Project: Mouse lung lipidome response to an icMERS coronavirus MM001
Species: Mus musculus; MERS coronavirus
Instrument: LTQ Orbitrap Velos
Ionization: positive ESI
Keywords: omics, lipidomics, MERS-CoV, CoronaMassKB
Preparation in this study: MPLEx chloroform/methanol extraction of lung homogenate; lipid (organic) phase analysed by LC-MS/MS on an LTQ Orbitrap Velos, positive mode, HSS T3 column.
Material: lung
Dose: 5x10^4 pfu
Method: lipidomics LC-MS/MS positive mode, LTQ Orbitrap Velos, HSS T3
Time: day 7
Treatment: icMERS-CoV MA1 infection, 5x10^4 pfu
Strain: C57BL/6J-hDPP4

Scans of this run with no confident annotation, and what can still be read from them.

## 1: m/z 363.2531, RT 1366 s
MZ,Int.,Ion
95.086,6,C7H11+
109.101,10,C8H13+
121.100,6,C9H13+
123.080,6,C8H11O+
123.117,9,C9H15+
133.101,4,C10H13+
137.096,6,C9H13O+
137.133,5,C10H17+
139.112,5,C9H15O+
149.023,100,C8H5O3+
251.047,13,
303.216,11,
307.109,9,
318.281,6,
320.829,4,
321.228,5,
Call: [M+H]+ of C22H34O4; a weak lead is Diheptyl phthalate, CCCCCCCOC(=O)c1ccccc1C(=O)OCCCCCCC or something close to it.

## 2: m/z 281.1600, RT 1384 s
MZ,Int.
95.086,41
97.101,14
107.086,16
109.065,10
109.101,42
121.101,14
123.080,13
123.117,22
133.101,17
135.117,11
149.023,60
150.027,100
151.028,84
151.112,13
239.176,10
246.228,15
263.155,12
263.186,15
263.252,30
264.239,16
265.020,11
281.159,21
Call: Small ions: 97.101 C7H13+. No confident formula. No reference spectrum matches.

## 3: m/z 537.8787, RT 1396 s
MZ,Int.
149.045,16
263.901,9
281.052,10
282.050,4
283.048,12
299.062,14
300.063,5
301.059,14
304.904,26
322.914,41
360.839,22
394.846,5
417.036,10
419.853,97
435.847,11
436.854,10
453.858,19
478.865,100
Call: Likely inorganic or metal-containing ion.

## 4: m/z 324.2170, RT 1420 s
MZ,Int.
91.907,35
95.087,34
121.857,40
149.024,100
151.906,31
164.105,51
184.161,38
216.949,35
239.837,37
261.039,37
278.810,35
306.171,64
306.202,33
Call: Best ion formula, uncertain: C18H30NO4+.

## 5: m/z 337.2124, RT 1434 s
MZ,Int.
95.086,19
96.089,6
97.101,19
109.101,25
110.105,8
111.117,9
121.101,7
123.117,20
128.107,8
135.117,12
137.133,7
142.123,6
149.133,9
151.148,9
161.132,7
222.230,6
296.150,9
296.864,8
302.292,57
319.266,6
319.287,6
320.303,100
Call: Small ions: 161.132 C12H17+, 151.148 C11H19+, 149.133 C11H17+, 137.133 C10H17+, 135.117 C10H15+, 123.117 C9H15+, 121.101 C9H13+, 111.117 C8H15+, 109.101 C8H13+, 97.101 C7H13+, 95.086 C7H11+. No confident formula. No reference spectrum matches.

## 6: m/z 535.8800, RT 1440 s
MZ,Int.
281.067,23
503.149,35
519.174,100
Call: Likely siloxane background ion. This scan alone may not settle the call.

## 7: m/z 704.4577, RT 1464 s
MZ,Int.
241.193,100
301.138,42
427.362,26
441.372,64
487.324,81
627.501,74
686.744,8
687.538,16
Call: Best ion formula, uncertain: C36H66NO12+. This scan alone may not settle the call.

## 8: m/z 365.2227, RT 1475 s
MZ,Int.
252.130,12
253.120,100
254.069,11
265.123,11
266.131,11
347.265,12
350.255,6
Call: The ion is C23H29N2O2+. This scan alone may not settle the call.

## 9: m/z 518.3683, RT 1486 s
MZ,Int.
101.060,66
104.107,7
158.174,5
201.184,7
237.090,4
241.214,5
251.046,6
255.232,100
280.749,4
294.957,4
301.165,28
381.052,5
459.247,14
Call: Small ions: 104.107 C5H14NO+. Formula candidates: C27H52NO8+ 0.38. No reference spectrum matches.

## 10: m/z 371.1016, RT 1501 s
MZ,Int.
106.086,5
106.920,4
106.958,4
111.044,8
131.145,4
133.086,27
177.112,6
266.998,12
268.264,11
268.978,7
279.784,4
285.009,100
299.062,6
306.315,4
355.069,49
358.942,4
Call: Likely siloxane background ion.

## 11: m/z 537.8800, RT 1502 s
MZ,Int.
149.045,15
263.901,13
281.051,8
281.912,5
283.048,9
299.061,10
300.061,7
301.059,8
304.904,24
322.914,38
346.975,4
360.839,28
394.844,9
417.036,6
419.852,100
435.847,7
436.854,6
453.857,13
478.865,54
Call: Likely inorganic or metal-containing ion.

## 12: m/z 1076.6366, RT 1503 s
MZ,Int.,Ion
101.060,47,C5H9O2+
111.044,15,C6H7O2+
115.075,8,C6H11O2+
169.086,20,C9H13O3+
183.102,8,C10H15O3+
187.096,28,C9H15O4+
227.127,10,C12H19O4+
241.143,31,C13H21O4+
241.216,100,C15H29O2+
287.149,38,C14H23O6+
301.164,17,C15H25O6+
373.185,10,C18H29O8+
427.234,7,C22H35O8+
427.305,29,C24H43O6+
441.321,8,C25H45O6+
473.240,7,C23H37O10+
487.254,4,C24H39O10+
Call: Best ion formula, uncertain: C54H94NO20+.

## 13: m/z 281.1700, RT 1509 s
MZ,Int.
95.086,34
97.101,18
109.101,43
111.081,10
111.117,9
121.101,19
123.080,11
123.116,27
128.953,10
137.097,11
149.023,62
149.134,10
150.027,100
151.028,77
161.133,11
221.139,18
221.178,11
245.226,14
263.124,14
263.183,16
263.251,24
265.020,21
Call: Small ions: 161.133 C12H17+, 137.097 C9H13O+, 123.116 C9H15+, 121.101 C9H13+, 111.117 C8H15+, 109.101 C8H13+, 97.101 C7H13+, 95.086 C7H11+. No confident formula. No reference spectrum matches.

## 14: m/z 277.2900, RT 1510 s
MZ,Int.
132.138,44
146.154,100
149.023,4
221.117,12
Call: No confident formula. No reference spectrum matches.

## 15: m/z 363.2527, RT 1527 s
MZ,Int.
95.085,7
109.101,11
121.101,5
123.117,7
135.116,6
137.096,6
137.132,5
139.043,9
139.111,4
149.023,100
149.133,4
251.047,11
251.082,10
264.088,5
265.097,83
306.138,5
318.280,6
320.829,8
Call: Small ions: 123.117 C9H15+, 109.101 C8H13+, 95.085 C7H11+. No confident formula. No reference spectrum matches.

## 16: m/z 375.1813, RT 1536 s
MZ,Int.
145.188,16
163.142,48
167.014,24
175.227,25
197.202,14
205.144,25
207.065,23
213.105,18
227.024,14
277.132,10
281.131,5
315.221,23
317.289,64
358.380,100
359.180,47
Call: The ion is C22H23N4O2+. This scan alone may not settle the call. Much of the strong signal is not assigned to this ion.

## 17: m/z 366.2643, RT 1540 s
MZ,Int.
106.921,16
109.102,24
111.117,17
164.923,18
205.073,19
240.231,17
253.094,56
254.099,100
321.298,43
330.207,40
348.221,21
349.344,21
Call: Small ions: 111.117 C8H15+, 109.102 C8H13+. No confident formula. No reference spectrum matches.

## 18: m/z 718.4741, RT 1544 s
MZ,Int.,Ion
101.060,31,C5H9O2+
111.044,8,C6H7O2+
115.075,25,C6H11O2+
129.054,7,C6H9O3+
183.101,11,C10H15O3+
187.096,8,C9H15O4+
201.112,6,C10H17O4+
201.185,15,C12H25O2+
241.143,8,C13H21O4+
255.159,5,C14H23O4+
255.232,100,C16H31O2+
301.164,27,C15H25O6+
441.320,7,C25H45O6+
Call: Ion C37H68NO12+, likely [M+NH4]+ of C37H64O12; structure open.

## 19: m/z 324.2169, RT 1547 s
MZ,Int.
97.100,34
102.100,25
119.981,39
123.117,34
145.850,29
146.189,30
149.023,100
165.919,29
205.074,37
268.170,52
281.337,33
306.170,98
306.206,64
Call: Best ion formula, uncertain: C18H30NO4+.

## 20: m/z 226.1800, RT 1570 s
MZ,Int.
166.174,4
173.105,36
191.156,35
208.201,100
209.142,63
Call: Best ion formula, uncertain: C13H24NO2+. Much of the strong signal is not assigned to this ion.

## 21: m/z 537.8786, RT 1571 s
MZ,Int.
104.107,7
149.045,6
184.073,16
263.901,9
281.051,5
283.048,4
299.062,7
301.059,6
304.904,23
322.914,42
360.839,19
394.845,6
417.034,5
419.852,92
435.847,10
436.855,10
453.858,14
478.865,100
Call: Likely inorganic or metal-containing ion.

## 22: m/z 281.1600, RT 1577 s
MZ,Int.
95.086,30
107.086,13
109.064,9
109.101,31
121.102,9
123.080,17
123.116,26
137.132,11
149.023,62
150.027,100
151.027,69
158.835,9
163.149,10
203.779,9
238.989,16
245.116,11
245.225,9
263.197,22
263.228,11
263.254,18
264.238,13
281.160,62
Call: Small ions: 137.132 C10H17+. No confident formula. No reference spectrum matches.
